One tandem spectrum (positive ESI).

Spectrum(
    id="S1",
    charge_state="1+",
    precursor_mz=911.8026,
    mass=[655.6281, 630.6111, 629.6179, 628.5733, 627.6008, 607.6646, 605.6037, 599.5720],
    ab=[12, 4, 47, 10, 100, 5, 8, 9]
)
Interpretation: The ion is C57H108NaO6+. This scan alone may not settle the call. It comes off at 1793 s.

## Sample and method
Mass spectrometer: LTQ Velos ETD
Preparation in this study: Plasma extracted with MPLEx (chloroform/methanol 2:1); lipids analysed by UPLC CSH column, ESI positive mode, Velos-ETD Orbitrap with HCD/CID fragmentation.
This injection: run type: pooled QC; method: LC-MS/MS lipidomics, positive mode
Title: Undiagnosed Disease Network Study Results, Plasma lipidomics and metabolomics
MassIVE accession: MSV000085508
